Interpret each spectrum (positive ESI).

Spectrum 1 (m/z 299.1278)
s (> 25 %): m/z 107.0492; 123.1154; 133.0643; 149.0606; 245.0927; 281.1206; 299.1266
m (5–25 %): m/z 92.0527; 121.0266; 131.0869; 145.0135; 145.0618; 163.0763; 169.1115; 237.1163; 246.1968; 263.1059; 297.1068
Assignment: [M+H]+ of C18H18O4; best candidate, uncertain: Enterolactone, O=C1OCC(Cc2cccc(O)c2)C1Cc1cccc(O)c1. RT 4.4 min.

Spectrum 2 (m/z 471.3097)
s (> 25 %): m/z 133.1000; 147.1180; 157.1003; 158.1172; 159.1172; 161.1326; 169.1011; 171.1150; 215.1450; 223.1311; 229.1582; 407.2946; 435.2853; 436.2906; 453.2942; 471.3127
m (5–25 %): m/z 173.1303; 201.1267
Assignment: Ion formula probably C29H43O5+. (p = 0.59). RT 4.5 min.
Chance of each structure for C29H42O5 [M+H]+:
  C=C1C(O)C(O)CC2(C)C1CCC1(C)C2C2OC2C23OC(=O)C4(CCC(C)(C)CC42)CCC13C (0.21)
  C=C1CCC23CCC4(C)C5(C)CCC6C(C)(CO)C(O)CCC6(C)C5C5OC5C4(OC2=O)C3C1 (0.10)
  ulmoidol, C=C1C(O)C(O)CC2(C)C1CCC1(C)C2C2OC2C23OC(=O)C4(CCC(C)C(C)C42)CCC13C (0.06)
  not listed (0.63)
Annotated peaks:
  471.3127: C29H43O5+ (precursor)
  435.2853: C29H39O3+
  407.2946: C28H39O2+
  229.1582: C16H21O+
  223.1311: C13H19O3+
  215.1450: C15H19O+
  201.1267: C14H17O+
  171.1150: C13H15+
  169.1011: C13H13+
  161.1326: C12H17+
  159.1172: C12H15+
  157.1003: C12H13+
  147.1180: C11H15+
  133.1000: C10H13+

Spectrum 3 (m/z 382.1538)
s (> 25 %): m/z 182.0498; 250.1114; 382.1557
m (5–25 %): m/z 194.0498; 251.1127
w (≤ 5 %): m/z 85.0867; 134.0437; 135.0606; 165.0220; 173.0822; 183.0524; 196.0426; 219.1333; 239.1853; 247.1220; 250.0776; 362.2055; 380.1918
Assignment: Likely CSc1nc(NCC=C(C)C)c2ncn(C3OC(CO)C(O)C3O)c2n1 (C16H23N5O4S, [M+H]+). (p = 0.74). RT 4.5 min.
Chance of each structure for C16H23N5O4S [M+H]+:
  CSc1nc(NCC=C(C)C)c2ncn(C3OC(CO)C(O)C3O)c2n1 (0.74)
  not listed (0.26)
Annotated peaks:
  382.1557: C16H24N5O4S+ (precursor)
  250.1114: C11H16N5S+
  250.0776: C10H12N5OS+
  247.1220: C9H19N4O2S+
  219.1333: C9H19N2O4+
  196.0426: C9H10NO2S+
  134.0437: C4H8NO4+

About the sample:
Organism or sample type: Mus musculus
Instrument: maXis
Preparation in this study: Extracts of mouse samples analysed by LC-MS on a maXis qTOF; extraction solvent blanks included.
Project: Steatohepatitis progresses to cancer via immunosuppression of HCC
